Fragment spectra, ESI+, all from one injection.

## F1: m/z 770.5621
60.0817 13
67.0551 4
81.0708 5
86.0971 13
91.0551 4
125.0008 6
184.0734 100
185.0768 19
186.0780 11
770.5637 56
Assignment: By mass alone: 86.0971 C5H12N+, 60.0817 C3H10N+. RT 16.9 min.

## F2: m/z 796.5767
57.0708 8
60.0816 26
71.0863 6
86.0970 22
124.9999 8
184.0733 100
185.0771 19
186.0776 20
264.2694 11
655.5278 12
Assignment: By mass alone: 86.0970 C5H12N+, 71.0863 C5H11+, 60.0816 C3H10N+. RT 16.8 min.

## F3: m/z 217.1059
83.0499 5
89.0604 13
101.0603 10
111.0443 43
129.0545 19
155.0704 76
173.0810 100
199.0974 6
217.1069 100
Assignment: [M+H]+ of C10H16O5; best candidate, uncertain: Lactone G (AA-DEG), O=C1CCCCC(=O)OCCOCCO1. RT 16.9 min.
Ranked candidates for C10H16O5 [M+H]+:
  Lactone G (AA-DEG), O=C1CCCCC(=O)OCCOCCO1 (0.62)
  other (0.38)
Annotated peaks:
  83.0499 = C5H7O+ loss of C5H10O4
  89.0604 = C4H9O2+ loss of C6H8O3
  101.0603 = C5H9O2+ loss of C5H8O3
  111.0443 = C6H7O2+ loss of C4H10O3
  129.0545 = C6H9O3+ loss of C4H8O2
  155.0704 = C8H11O3+ loss of C2H6O2
  173.0810 = C8H13O4+ loss of C2H4O
  199.0974 = C10H15O4+ loss of H2O
  217.1069 = C10H17O5+ precursor

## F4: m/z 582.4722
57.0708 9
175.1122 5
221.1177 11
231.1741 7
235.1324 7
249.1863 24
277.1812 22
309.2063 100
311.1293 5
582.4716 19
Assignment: Best ion formula, uncertain: C34H64NO6+. RT 16.7 min.
Annotated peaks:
  57.0708 = C4H9+
  175.1122 = C12H15O+
  221.1177 = C13H17O3+
  249.1863 = C16H25O2+
  277.1812 = C17H25O3+
  309.2063 = C18H29O4+
  582.4716 = C34H64NO6+ precursor

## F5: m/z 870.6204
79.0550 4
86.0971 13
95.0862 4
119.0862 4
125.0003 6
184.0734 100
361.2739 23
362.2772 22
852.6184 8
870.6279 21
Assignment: C48H89NO10P+; most likely C48H88NO10P as [M+H]+. No structure assigned. Class: Glycerophospholipids. RT 16.9 min.
Annotated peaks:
  86.0971 = C5H12N+
  95.0862 = C7H11+
  119.0862 = C9H11+
  125.0003 = C2H6O4P+
  361.2739 = C23H37O3+
  852.6184 = C48H87NO9P+ loss of H2O
  870.6279 = C48H89NO10P+ precursor

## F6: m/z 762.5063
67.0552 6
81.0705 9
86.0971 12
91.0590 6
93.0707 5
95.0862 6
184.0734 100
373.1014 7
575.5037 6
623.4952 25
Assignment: Best ion formula, uncertain: C43H73NO8P+. RT 16.8 min.
Annotated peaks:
  67.0552 = C5H7+
  81.0705 = C6H9+
  86.0971 = C5H12N+
  93.0707 = C7H9+
  95.0862 = C7H11+
  575.5037 = C37H67O4+ loss of C6H6NO4P

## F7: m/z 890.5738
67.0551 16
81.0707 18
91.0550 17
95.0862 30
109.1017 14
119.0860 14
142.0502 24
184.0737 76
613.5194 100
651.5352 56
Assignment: Best ion formula, uncertain: C46H85NO13P+. RT 16.8 min.
Annotated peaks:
  67.0551 = C5H7+
  81.0707 = C6H9+
  91.0550 = C7H7+
  95.0862 = C7H11+
  109.1017 = C8H13+
  119.0860 = C9H11+
  613.5194 = C40H69O4+

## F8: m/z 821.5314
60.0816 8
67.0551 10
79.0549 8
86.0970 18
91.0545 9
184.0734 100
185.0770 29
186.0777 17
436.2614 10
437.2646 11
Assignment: By mass alone: 91.0545 C7H7+, 86.0970 C5H12N+, 79.0549 C6H7+, 67.0551 C5H7+, 60.0816 C3H10N+. RT 16.9 min.

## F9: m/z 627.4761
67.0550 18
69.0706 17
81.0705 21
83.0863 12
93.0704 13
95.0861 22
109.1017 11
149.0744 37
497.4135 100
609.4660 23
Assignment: Ranked ion formulas (unconfirmed): C35H67N2O5S+ (96% of fragment height). By mass alone: 109.1017 C8H13+, 95.0861 C7H11+, 93.0704 C7H9+, 83.0863 C6H11+, 81.0705 C6H9+, 69.0706 C5H9+, 67.0550 C5H7+. RT 16.8 min.

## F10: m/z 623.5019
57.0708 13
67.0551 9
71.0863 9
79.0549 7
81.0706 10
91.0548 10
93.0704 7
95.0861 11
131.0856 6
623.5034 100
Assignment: Best ion formula, uncertain: C41H67O4+. RT 16.8 min.
Annotated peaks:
  57.0708 = C4H9+
  67.0551 = C5H7+
  71.0863 = C5H11+
  79.0549 = C6H7+
  81.0706 = C6H9+
  91.0548 = C7H7+
  93.0704 = C7H9+
  95.0861 = C7H11+
  131.0856 = C10H11+
  623.5034 = C41H67O4+ precursor

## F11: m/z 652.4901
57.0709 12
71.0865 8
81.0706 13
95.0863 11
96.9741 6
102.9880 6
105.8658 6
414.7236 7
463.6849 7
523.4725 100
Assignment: Best ion formula, uncertain: C34H71NO8P+. RT 16.8 min.
Ranked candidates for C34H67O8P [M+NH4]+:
  CCCCCCCCCCCCCCC(=O)OCC(COP(=O)(O)OC)OC(=O)CCCCCCCCCCCCCC (0.16)
  CCCCCCCCCCCCCCCC(=O)OCC(COP(=O)(O)OC)OC(=O)CCCCCCCCCCCCC (0.04)
  other (0.80)
Annotated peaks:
  57.0709 = C4H9+
  71.0865 = C5H11+
  81.0706 = C6H9+
  95.0863 = C7H11+
  523.4725 = C33H63O4+ loss of CH8NO4P

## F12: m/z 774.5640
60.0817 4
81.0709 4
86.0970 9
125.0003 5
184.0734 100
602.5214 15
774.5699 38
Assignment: C42H81NO9P+; most likely C42H80NO9P as [M+H]+. No structure assigned. RT 16.8 min.
Annotated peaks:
  86.0970 = C5H12N+
  125.0003 = C2H6O4P+
  774.5699 = C42H81NO9P+ precursor

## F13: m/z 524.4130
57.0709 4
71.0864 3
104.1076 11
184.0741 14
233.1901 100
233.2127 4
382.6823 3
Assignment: Ranked ion formulas (unconfirmed): C31H58NO3S+ (67% of fragment height). Top candidate: [M+H]+ of C31H57NO3S. Assuming C31H58NO3S+: fragment formulas: 233.1901 C16H25O+, 104.1076 C5H14NO+, 57.0709 C4H9+. RT 16.9 min.

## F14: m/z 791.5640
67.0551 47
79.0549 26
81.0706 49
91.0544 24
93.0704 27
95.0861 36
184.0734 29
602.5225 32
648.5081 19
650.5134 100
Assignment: By mass alone: 95.0861 C7H11+, 93.0704 C7H9+, 91.0544 C7H7+, 81.0706 C6H9+, 79.0549 C6H7+, 67.0551 C5H7+. Often a marker: 91.0544 (benzyl or tropylium); isomers are possible. RT 16.9 min.

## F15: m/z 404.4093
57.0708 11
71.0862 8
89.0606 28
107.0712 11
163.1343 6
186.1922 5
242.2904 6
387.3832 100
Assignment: Best ion formula, uncertain: C24H54NO3+. RT 16.8 min.
Ranked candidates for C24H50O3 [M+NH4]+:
  1-(2-hydroperoxyethoxy)docosane, CCCCCCCCCCCCCCCCCCCCCCOCCOO (0.13)
  1-[2-(2-decoxyethoxy)ethoxy]decane, CCCCCCCCCCOCCOCCOCCCCCCCCCC (0.06)
  1-[2-(2-octoxyethoxy)ethoxy]dodecane, CCCCCCCCCCCCOCCOCCOCCCCCCCC (0.03)
  1-[2-(2-heptoxyethoxy)ethoxy]tridecane, CCCCCCCCCCCCCOCCOCCOCCCCCCC (0.03)
  other (0.75)
Annotated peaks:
  57.0708 = C4H9+
  71.0862 = C5H11+
  107.0712 = C4H11O3+
  163.1343 = C8H19O3+
  387.3832 = C24H51O3+ loss of NH3

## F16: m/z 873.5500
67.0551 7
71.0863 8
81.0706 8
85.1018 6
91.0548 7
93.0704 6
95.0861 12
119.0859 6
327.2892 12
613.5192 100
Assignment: Likely the lipid PI 37:4 (C46H81O13P, [M+H]+). RT 16.9 min.
Annotated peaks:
  67.0551 = C5H7+
  71.0863 = C5H11+
  81.0706 = C6H9+
  85.1018 = C6H13+
  91.0548 = C7H7+
  93.0704 = C7H9+
  95.0861 = C7H11+
  119.0859 = C9H11+
  613.5192 = C40H69O4+

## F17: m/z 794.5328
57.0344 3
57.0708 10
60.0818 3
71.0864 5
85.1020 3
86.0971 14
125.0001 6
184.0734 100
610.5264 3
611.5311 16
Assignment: Likely the lipid PC 36:6;O (C44H76NO9P, [M+H]+). RT 16.9 min.
Annotated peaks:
  57.0708 = C4H9+
  71.0864 = C5H11+
  86.0971 = C5H12N+
  125.0001 = C2H6O4P+
  611.5311 = C40H69NO3+•

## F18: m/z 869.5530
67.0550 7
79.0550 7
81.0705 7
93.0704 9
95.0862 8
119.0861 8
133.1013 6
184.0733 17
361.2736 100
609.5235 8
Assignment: Composition C47H82O12P+; not identified further. RT 16.9 min.

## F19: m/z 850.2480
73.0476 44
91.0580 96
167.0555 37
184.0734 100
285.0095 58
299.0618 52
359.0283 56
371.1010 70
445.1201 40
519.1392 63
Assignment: Reads as siloxane background ion. A better scan would help confirm this. RT 16.7 min.

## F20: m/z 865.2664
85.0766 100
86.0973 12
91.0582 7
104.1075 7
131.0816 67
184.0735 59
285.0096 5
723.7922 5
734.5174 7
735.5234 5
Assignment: By mass alone: 131.0816 C5H11N2O2+, 104.1075 C5H14NO+, 86.0973 C5H12N+, 85.0766 C4H9N2+. RT 16.8 min.

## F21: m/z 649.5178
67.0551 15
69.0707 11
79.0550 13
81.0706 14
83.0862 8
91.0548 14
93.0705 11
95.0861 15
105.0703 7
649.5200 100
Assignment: C43H69O4+; most likely C43H70O5 as [M+H-H2O]+. No structure assigned. RT 16.8 min.
Annotated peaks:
  67.0551 = C5H7+
  69.0707 = C5H9+
  79.0550 = C6H7+
  81.0706 = C6H9+
  83.0862 = C6H11+
  91.0548 = C7H7+
  93.0705 = C7H9+
  95.0861 = C7H11+
  105.0703 = C8H9+
  649.5200 = C43H69O4+ precursor

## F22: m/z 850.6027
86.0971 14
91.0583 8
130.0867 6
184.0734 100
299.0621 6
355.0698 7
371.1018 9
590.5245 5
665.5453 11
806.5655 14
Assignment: By mass alone: 130.0867 C6H12NO2+, 86.0971 C5H12N+. RT 16.9 min.

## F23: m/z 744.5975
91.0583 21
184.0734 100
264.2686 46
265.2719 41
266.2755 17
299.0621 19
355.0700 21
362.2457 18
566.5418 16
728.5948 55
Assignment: Unassigned. RT 16.9 min.

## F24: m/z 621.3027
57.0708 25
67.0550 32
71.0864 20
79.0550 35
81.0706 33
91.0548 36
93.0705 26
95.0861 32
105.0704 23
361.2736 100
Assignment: Composition C29H50O12P+; not identified further. RT 16.9 min.
Annotated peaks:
  57.0708 = C4H9+
  67.0550 = C5H7+
  71.0864 = C5H11+
  79.0550 = C6H7+
  81.0706 = C6H9+
  91.0548 = C7H7+
  93.0705 = C7H9+
  95.0861 = C7H11+
  105.0704 = C8H9+

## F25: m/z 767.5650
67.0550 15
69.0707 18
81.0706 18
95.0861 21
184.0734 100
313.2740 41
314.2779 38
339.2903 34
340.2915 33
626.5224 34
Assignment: By mass alone: 95.0861 C7H11+, 81.0706 C6H9+, 69.0707 C5H9+, 67.0550 C5H7+. RT 16.8 min.

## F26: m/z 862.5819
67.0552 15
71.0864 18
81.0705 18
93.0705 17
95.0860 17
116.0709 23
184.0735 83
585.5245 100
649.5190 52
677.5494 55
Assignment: By mass alone: 116.0709 C5H10NO2+, 95.0860 C7H11+, 93.0705 C7H9+, 81.0705 C6H9+, 71.0864 C5H11+. RT 16.9 min.

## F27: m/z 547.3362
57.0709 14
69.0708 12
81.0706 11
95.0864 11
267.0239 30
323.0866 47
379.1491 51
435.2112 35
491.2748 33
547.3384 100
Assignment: Losses from the precursor: C4H8 to 491.2748. By mass alone: 95.0864 C7H11+, 81.0706 C6H9+, 69.0708 C5H9+. RT 16.8 min.

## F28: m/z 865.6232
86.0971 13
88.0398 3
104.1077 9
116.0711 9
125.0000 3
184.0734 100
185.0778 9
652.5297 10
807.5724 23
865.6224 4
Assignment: By mass alone: 116.0711 C5H10NO2+, 104.1077 C5H14NO+, 86.0971 C5H12N+. RT 16.8 min.

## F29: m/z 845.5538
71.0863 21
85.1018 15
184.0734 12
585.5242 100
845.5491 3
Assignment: By mass alone: 85.1018 C6H13+, 71.0863 C5H11+. RT 16.9 min.

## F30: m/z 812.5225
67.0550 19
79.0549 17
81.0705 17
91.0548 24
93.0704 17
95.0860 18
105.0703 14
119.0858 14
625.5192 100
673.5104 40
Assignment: Best ion formula, uncertain: C47H75NO8P+. RT 16.7 min.
Annotated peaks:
  67.0550 = C5H7+
  79.0549 = C6H7+
  81.0705 = C6H9+
  91.0548 = C7H7+
  93.0704 = C7H9+
  95.0860 = C7H11+
  105.0703 = C8H9+
  119.0858 = C9H11+
  625.5192 = C41H69O4+ loss of C6H6NO4P
  673.5104 = C44H67NO4+•

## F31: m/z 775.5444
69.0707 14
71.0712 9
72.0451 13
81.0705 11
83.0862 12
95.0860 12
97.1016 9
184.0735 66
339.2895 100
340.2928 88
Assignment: By mass alone: 97.1016 C7H13+, 95.0860 C7H11+, 83.0862 C6H11+, 81.0705 C6H9+, 72.0451 C3H6NO+, 69.0707 C5H9+. RT 16.8 min.

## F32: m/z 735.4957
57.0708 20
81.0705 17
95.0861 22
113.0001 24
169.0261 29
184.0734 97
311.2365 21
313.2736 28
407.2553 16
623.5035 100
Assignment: By mass alone: 95.0861 C7H11+, 81.0705 C6H9+, 57.0708 C4H9+. RT 16.7 min.

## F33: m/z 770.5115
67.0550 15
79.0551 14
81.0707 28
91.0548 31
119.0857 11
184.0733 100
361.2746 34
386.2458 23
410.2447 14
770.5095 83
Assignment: By mass alone: 119.0857 C9H11+, 91.0548 C7H7+, 81.0707 C6H9+, 79.0551 C6H7+, 67.0550 C5H7+. Often a marker: 91.0548 (benzyl or tropylium); isomers are possible. RT 16.8 min.

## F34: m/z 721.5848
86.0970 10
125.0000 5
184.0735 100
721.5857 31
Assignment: Ranked ion formulas (unconfirmed): C39H82N2O7P+ (100% of fragment height). Top candidate: [M+H]+ of C39H81N2O7P. Assuming C39H82N2O7P+: main product ions: 125.0000 C2H6O4P+, 86.0970 C5H12N+. RT 16.8 min.

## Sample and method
Organism: Mus musculus
Acquired on: Q Exactive
Sample: extract: chloroform lipid extract, 3x diluted; genotype: wild type; material: whole brain; method: reverse phase LC, Q Exactive, positive mode
Dataset: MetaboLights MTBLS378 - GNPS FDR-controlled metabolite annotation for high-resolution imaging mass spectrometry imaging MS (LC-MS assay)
